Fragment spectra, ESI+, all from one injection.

{"title": "F1", "precursor_charge": "1+", "precursor_mz": 762.3456, "mz": [127.087, 141.102, 155.082, 169.097, 226.119, 228.135, 331.162, 368.193, 388.184, 762.347], "relInt": [4211, 3586, 4685, 3813, 4985, 5835, 4678, 2639, 5308, 10000], "assignment": ["", "C7H13N2O+", "", "", "", "", "", "", "", "C30H52N9O12S+ (precursor)"]}
Call: Best ion formula, uncertain: C30H52N9O12S+. Retention time: 1.3 min.

{"title": "F2", "precursor_charge": "1+", "precursor_mz": 804.3567, "mz": [86.060, 127.087, 155.082, 171.077, 228.135, 258.109, 276.120, 373.172, 430.193, 804.357], "relInt": [1436, 3347, 2448, 1553, 2362, 1035, 4773, 10000, 2188, 3315], "assignment": ["C4H8NO+", "", "", "C7H11N2O3+", "", "", "", "", "", "C32H54N9O13S+ (precursor)"]}
Call: C32H54N9O13S+; most likely C32H53N9O13S as [M+H]+. No structure assigned. Retention time: 1.5 min.

{"title": "F3", "precursor_charge": "1+", "precursor_mz": 554.2941, "mz": [127.087, 141.102, 155.082, 169.097, 226.119, 236.140, 244.129, 301.150, 479.262, 554.294], "relInt": [8667, 1417, 10000, 2247, 2798, 1610, 5884, 5449, 1611, 7041], "assignment": ["", "C7H13N2O+", "", "C8H13N2O2+", "C10H16N3O3+", "C12H18N3O2+", "C10H18N3O4+", "C12H21N4O5+", "C22H35N6O6+ (C2H5NO2 lost)", "C24H40N7O8+ (precursor)"]}
Call: C24H40N7O8+; most likely C24H39N7O8 as [M+H]+. No structure assigned. Class: Polypeptides. Retention time: 1.2 min.
Possible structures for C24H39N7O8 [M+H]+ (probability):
  CC(NC(=O)C1CCCN1C(=O)CNC(=O)C(NC(=O)C1CCCN1C(=O)CN)C(C)C)C(=O)NCC(=O)O (in silico) (0.13)
  other (0.87)

{"title": "F4", "precursor_charge": "1+", "precursor_mz": 683.3370, "mz": [127.087, 155.082, 169.134, 189.087, 260.124, 286.140, 343.161, 430.193, 527.246, 683.336], "relInt": [4285, 3411, 1423, 3708, 3521, 5254, 1283, 3193, 10000, 4417], "assignment": ["", "", "C9H17N2O+", "C7H13N2O4+", "C10H18N3O5+", "C12H20N3O5+", "", "C17H28N5O8+", "C22H35N6O9+ (C7H12N2O2 lost)", "C29H47N8O11+ (precursor)"]}
Call: C29H47N8O11+; most likely C29H46N8O11 as [M+H]+. No structure assigned. Retention time: 1.2 min.

{"title": "F5", "precursor_charge": "1+", "precursor_mz": 938.4221, "mz": [86.060, 127.087, 143.082, 155.082, 171.077, 268.129, 485.237, 582.289, 752.358, 938.425], "relInt": [4685, 3252, 3115, 4138, 10000, 3127, 3267, 9307, 7324, 4197], "assignment": ["C4H8NO+", "", "C6H11N2O2+", "", "C7H11N2O3+", "C12H18N3O4+", "", "", "", "C39H60N11O16+ (precursor)"]}
Call: Best ion formula, uncertain: C39H60N11O16+. Retention time: 1.5 min.

{"title": "F6", "precursor_charge": "1+", "precursor_mz": 428.2509, "mz": [127.087, 143.118, 155.082, 187.108, 201.123, 226.119, 244.129, 258.145, 367.198, 428.251], "relInt": [8701, 2219, 10000, 1613, 7749, 1571, 1735, 8735, 1345, 1377], "assignment": ["", "C7H15N2O+", "", "C8H15N2O3+", "C9H17N2O3+", "C10H16N3O3+", "C10H18N3O4+ (C9H16N2O2 lost)", "C11H20N3O4+ (C8H14N2O2 lost)", "C17H27N4O5+ (C2H7NO lost)", "C19H34N5O6+ (precursor)"]}
Call: C19H34N5O6+; most likely C19H33N5O6 as [M+H]+. No structure assigned. This scan alone may not settle the call. Retention time: 1.5 min.

{"title": "F7", "precursor_charge": "1+", "precursor_mz": 867.3859, "mz": [86.060, 127.087, 155.082, 171.077, 244.129, 268.130, 414.199, 511.252, 681.321, 867.384], "relInt": [3562, 2478, 2556, 7842, 3708, 2771, 3477, 10000, 7871, 2998], "assignment": ["C4H8NO+", "", "", "C7H11N2O3+", "C10H18N3O4+", "C12H18N3O4+", "", "", "", "C36H55N10O15+ (precursor)"]}
Call: Best ion formula, uncertain: C36H55N10O15+. Retention time: 1.1 min.

{"title": "F8", "precursor_charge": "1+", "precursor_mz": 766.3743, "mz": [86.060, 127.087, 155.082, 171.077, 187.108, 244.129, 268.129, 442.230, 612.299, 766.374], "relInt": [1411, 10000, 5532, 1884, 2356, 1622, 1405, 1302, 2051, 9707], "assignment": ["C4H8NO+", "", "", "C7H11N2O3+", "C8H15N2O3+", "C10H18N3O4+", "C12H18N3O4+", "", "C26H42N7O10+ (C7H10N2O2 lost)", "C33H52N9O12+ (precursor)"]}
Call: C33H52N9O12+; most likely C33H51N9O12 as [M+H]+. No structure assigned. Retention time: 1.4 min.

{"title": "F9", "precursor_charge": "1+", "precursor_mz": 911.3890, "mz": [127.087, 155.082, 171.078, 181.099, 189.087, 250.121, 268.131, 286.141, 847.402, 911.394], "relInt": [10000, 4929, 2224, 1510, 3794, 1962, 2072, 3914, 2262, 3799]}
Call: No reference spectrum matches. No confident formula. Retention time: 1.1 min.

{"title": "F10", "precursor_charge": "1+", "precursor_mz": 810.3669, "mz": [86.060, 127.087, 143.082, 155.082, 171.077, 187.108, 268.130, 357.177, 454.231, 624.300], "relInt": [2228, 2178, 1648, 1974, 6006, 5488, 1497, 3237, 10000, 7842], "assignment": ["C4H8NO+", "", "C6H11N2O2+", "", "C7H11N2O3+", "C8H15N2O3+", "", "", "", ""]}
Call: C34H52N9O14+; most likely C34H51N9O14 as [M+H]+. No structure assigned. Retention time: 1.1 min.
Possible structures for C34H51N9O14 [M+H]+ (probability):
  CC(NC(=O)C1CCCN1C(=O)CNC(=O)C1CC(O)CN1C(=O)C1CCCN1C(=O)CNC(=O)C1CC(O)CN1C(=O)C(CCC(=O)O)NC(=O)CN)C(=O)O (in silico) (0.14)
  other (0.86)

{"title": "F11", "precursor_charge": "1+", "precursor_mz": 628.3441, "mz": [115.087, 116.071, 132.066, 143.118, 155.082, 158.093, 175.119, 284.124, 441.209, 628.342], "relInt": [482, 530, 512, 515, 1141, 648, 1572, 771, 1379, 10000], "assignment": ["C5H11N2O+", "C5H10NO2+", "C5H10NO3+", "C7H15N2O+", "", "C6H12N3O2+", "C6H15N4O2+", "C12H18N3O5+", "C18H29N6O7+ (C8H17N3O2 lost)", "C26H46N9O9+ (precursor)"]}
Call: C26H46N9O9+; most likely C26H45N9O9 as [M+H]+. No structure assigned. Class: Polypeptides. Retention time: 1.4 min.

{"title": "F12", "precursor_charge": "1+", "precursor_mz": 600.2999, "mz": [86.060, 143.082, 171.076, 188.103, 189.087, 242.114, 260.124, 384.224, 412.220, 430.193], "relInt": [4475, 1766, 7827, 2474, 10000, 3459, 2622, 2961, 3599, 6143], "assignment": ["C4H8NO+", "C6H11N2O2+", "C7H11N2O3+", "C7H14N3O3+", "C7H13N2O4+", "C10H16N3O4+", "C10H18N3O5+", "", "C18H30N5O6+ (C7H12N2O4 lost)", "C17H28N5O8+ (C8H14N2O2 lost)"]}
Call: C25H42N7O10+; most likely C25H41N7O10 as [M+H]+. No structure assigned. Retention time: 1.5 min.

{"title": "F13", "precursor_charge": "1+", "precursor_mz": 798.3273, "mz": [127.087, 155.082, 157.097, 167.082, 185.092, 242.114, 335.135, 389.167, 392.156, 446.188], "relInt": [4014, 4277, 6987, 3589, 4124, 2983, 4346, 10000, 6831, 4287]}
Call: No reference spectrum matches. No confident formula. By mass alone: 167.082 C8H11N2O2+, 157.097 C7H13N2O2+. Retention time: 1.4 min.

{"title": "F14", "precursor_charge": "1+", "precursor_mz": 655.3800, "mz": [86.060, 86.097, 129.102, 147.113, 171.077, 226.155, 244.166, 301.187, 414.235, 655.378], "relInt": [1293, 3203, 2026, 1234, 1361, 1780, 4109, 1825, 5889, 10000], "assignment": ["C4H8NO+", "C5H12N+", "C6H13N2O+", "C6H15N2O2+", "C7H11N2O3+", "C11H20N3O2+", "C11H22N3O3+", "C13H25N4O4+", "C18H32N5O6+", "C29H51N8O9+ (precursor)"]}
Call: C29H51N8O9+; most likely C29H50N8O9 as [M+H]+. No structure assigned. Retention time: 1.1 min.

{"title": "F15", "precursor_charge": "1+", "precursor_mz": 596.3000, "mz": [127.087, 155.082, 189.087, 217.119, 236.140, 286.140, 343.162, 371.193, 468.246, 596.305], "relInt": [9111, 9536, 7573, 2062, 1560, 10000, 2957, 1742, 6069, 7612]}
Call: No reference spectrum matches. No confident formula. Retention time: 1.0 min.

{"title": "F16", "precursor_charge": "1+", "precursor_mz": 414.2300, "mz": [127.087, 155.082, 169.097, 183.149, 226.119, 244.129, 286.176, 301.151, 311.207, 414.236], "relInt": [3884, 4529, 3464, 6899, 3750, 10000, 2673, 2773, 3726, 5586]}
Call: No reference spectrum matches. No confident formula. By mass alone: 169.097 C8H13N2O2+. Retention time: 1.3 min.

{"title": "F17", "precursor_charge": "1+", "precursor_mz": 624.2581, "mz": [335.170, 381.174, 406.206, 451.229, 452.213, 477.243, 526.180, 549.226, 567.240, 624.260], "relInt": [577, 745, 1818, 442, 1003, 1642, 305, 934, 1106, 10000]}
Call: Best ion formula, uncertain: C24H39N7NaO11+. Retention time: 1.3 min.

{"title": "F18", "precursor_charge": "1+", "precursor_mz": 456.1985, "mz": [86.097, 102.055, 118.087, 127.087, 155.082, 187.071, 227.103, 256.130, 284.124, 341.146], "relInt": [1510, 778, 1208, 10000, 8452, 1605, 719, 770, 3232, 809], "assignment": ["C5H12N+", "C4H8NO2+", "C5H12NO2+", "", "", "C7H11N2O4+", "C10H15N2O4+", "C11H18N3O4+", "C12H18N3O5+ (C8H12O4 lost)", ""]}
Call: Best ion formula, uncertain: C20H30N3O9+. Retention time: 1.1 min.

{"title": "F19", "precursor_charge": "1+", "precursor_mz": 379.1958, "mz": [138.053, 195.074, 211.105, 266.112, 280.091, 308.158, 379.196], "relInt": [193, 140, 1522, 167, 276, 5889, 10000], "assignment": ["", "", "C8H16N2NaO3+ (C8H12N2O2 lost)", "", "C10H15N3NaO5+ (C6H13N lost)", "C13H23N3NaO4+ (C3H5NO lost)", "C16H28N4NaO5+ (precursor)"]}
Call: Best ion formula, uncertain: C16H28N4NaO5+. Retention time: 1.2 min.

{"title": "F20", "precursor_charge": "1+", "precursor_mz": 497.2742, "mz": [127.087, 155.082, 169.134, 187.108, 236.139, 244.129, 254.150, 283.176, 311.171, 497.272], "relInt": [9341, 10000, 1394, 7505, 1731, 5073, 1129, 850, 1553, 4985], "assignment": ["", "", "C9H17N2O+", "C8H15N2O3+", "C12H18N3O2+", "C10H18N3O4+", "C12H20N3O3+", "", "C14H23N4O4+ (C8H14N2O3 lost)", "C22H37N6O7+ (precursor)"]}
Call: [M+H]+ of C22H36N6O7; probably CC(NC(=O)C1CCCN1C(=O)CNC(=O)C(NC(=O)C1CCCN1C(=O)CN)C(C)C)C(=O)O or a near isomer. Class: Polypeptides. Retention time: 1.4 min.
Possible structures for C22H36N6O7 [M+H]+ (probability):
  CC(NC(=O)C1CCCN1C(=O)CNC(=O)C(NC(=O)C1CCCN1C(=O)CN)C(C)C)C(=O)O (0.76)
  other (0.24)

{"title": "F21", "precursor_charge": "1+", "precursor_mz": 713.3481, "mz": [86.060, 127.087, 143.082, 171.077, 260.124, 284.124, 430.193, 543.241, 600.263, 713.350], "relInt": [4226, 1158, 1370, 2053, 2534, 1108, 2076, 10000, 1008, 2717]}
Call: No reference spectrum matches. No confident formula. By mass alone: 171.077 C7H11N2O3+, 143.082 C6H11N2O2+, 86.060 C4H8NO+. Retention time: 1.4 min.

{"title": "F22", "precursor_charge": "1+", "precursor_mz": 835.3947, "mz": [127.087, 155.082, 171.077, 244.129, 250.119, 268.129, 325.150, 414.199, 511.252, 835.395], "relInt": [8730, 5679, 3289, 2474, 1827, 2664, 2360, 2361, 5864, 10000], "assignment": ["", "", "C7H11N2O3+", "C10H18N3O4+", "C12H16N3O3+", "C12H18N3O4+", "", "", "", "C36H55N10O13+ (precursor)"]}
Call: C36H55N10O13+; most likely C36H54N10O13 as [M+H]+. No structure assigned. Retention time: 1.4 min.
Possible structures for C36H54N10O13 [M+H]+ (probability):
  CC(NC(=O)C1CCCN1C(=O)CNC(=O)C1CC(O)CN1C(=O)C1CCCN1C(=O)CNC(=O)C1CC(O)CN1C(=O)C1CCCN1C(=O)CN)C(=O)NCC(=O)O (in silico) (0.18)
  other (0.82)

{"title": "F23", "precursor_charge": "1+", "precursor_mz": 569.2938, "mz": [86.060, 86.097, 127.087, 132.066, 143.082, 155.082, 171.076, 245.113, 302.135, 569.295], "relInt": [2756, 1147, 3557, 3047, 3271, 4053, 4434, 10000, 3184, 3904], "assignment": ["C4H8NO+", "C5H12N+", "", "C5H10NO3+", "C6H11N2O2+", "", "C7H11N2O3+", "C10H17N2O5+", "C12H20N3O6+", "C25H41N6O9+ (precursor)"]}
Call: Best ion formula, uncertain: C25H41N6O9+. Retention time: 1.2 min.
Possible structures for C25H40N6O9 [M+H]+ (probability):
  CC(C)CC(NC(=O)C1CCCN1C(=O)CN)C(=O)NCC(=O)N1CC(O)CC1C(=O)N1CC(O)CC1C(=O)O (in silico) (0.14)
  other (0.86)

{"title": "F24", "precursor_charge": "1+", "precursor_mz": 922.4288, "mz": [86.060, 127.087, 155.082, 171.077, 244.129, 268.130, 414.199, 511.251, 778.375, 922.424], "relInt": [2771, 4329, 2764, 4724, 4092, 3916, 3174, 10000, 5156, 4141], "assignment": ["C4H8NO+", "", "", "C7H11N2O3+", "C10H18N3O4+", "C12H18N3O4+", "", "", "", "C39H60N11O15+ (precursor)"]}
Call: C39H60N11O15+; most likely C39H59N11O15 as [M+H]+. No structure assigned. Retention time: 1.5 min.
Possible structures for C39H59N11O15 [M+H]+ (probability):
  CC(NC(=O)C1CCCN1C(=O)CNC(=O)C1CC(O)CN1C(=O)C1CCCN1C(=O)CNC(=O)C1CC(O)CN1C(=O)C1CCCN1C(=O)CNC(=O)C(N)CO)C(=O)NCC(=O)O (in silico) (0.10)
  other (0.90)

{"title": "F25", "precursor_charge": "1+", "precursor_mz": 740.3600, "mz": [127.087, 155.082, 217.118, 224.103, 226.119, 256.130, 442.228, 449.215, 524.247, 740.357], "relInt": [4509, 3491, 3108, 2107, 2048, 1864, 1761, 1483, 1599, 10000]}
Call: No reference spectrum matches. Ranked ion formulas (unconfirmed): C35H54N3O14+ (score 0.09, explains 93%). Retention time: 1.0 min.

{"title": "F26", "precursor_charge": "1+", "precursor_mz": 357.2134, "mz": [86.096, 127.087, 129.066, 155.082, 173.092, 183.149, 226.119, 229.155, 286.176, 311.207], "relInt": [455, 1142, 425, 1085, 499, 1160, 658, 10000, 743, 385], "assignment": ["C5H12N+", "", "C5H9N2O2+", "", "C7H13N2O3+ (C9H16N2O2 lost)", "C10H19N2O+ (C6H10N2O4 lost)", "C10H16N3O3+ (C6H13NO2 lost)", "C11H21N2O3+ (C5H8N2O2 lost)", "C13H24N3O4+ (C3H5NO lost)", ""]}
Call: [M+H]+ of C16H28N4O5; a weak lead is CCC(C)C(NC(=O)C1CCCN1C(=O)CNC(=O)C(C)N)C(=O)O or something close to it. Retention time: 1.5 min.
Possible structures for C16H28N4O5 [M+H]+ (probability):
  CCC(C)C(NC(=O)C1CCCN1C(=O)CNC(=O)C(C)N)C(=O)O (0.34)
  CC(C)CC(NC(=O)C1CCCN1C(=O)CNC(=O)C(C)N)C(=O)O (in silico) (0.04)
  other (0.62)

{"title": "F27", "precursor_charge": "1+", "precursor_mz": 644.2634, "mz": [308.122, 373.149, 379.159, 405.175, 419.155, 430.168, 458.165, 476.168, 573.228, 644.266], "relInt": [230, 89, 92, 417, 163, 631, 82, 1078, 2720, 10000], "assignment": ["C12H19N3NaO5+", "", "", "", "", "", "", "", "C24H34N6NaO9+ (C3H5NO lost)", "C27H39N7NaO10+ (precursor)"]}
Call: C27H39N7NaO10+; most likely C27H39N7O10 as [M+Na]+. No structure assigned. Class: Polypeptides. This ion alone may not settle the call. Retention time: 1.5 min.

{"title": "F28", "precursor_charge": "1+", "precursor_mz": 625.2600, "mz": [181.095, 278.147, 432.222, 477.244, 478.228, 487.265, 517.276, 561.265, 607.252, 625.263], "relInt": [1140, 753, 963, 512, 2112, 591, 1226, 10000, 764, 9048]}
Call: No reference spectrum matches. Ranked ion formulas (unconfirmed): C29H41N2O13+ (score 0.40, explains 91%). Retention time: 1.1 min.

{"title": "F29", "precursor_charge": "1+", "precursor_mz": 906.4330, "mz": [86.060, 127.087, 155.082, 171.077, 244.129, 268.129, 414.198, 511.251, 778.374, 906.434], "relInt": [2866, 4561, 3845, 4585, 4009, 4539, 3027, 10000, 8179, 5513], "assignment": ["C4H8NO+", "", "", "C7H11N2O3+", "C10H18N3O4+", "C12H18N3O4+", "", "", "", "C39H60N11O14+ (precursor)"]}
Call: Best ion formula, uncertain: C39H60N11O14+. Retention time: 1.5 min.

{"title": "F30", "precursor_charge": "1+", "precursor_mz": 756.3528, "mz": [127.087, 155.082, 169.097, 187.108, 226.119, 244.129, 412.221, 552.240, 570.247, 756.353], "relInt": [4983, 7485, 3120, 10000, 4324, 5054, 5405, 3701, 4011, 6748], "assignment": ["", "", "C8H13N2O2+", "C8H15N2O3+", "C10H16N3O3+", "C10H18N3O4+", "C19H26N9O2+", "", "C18H36N9O12+ (C13H14O lost)", "C31H50N9O13+ (precursor)"]}
Call: Best ion formula, uncertain: C31H50N9O13+. Retention time: 1.2 min.

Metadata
Organism: Pseudomonas sp. 1606 and Bacillus
Mass spectrometer: Q Exactive
Preparation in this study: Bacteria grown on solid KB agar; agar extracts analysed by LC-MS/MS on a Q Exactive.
This injection: time: 24 h; strain: FZB42
Data set: Pseud Bac interaction
Keywords: Bacterial interactions
Repository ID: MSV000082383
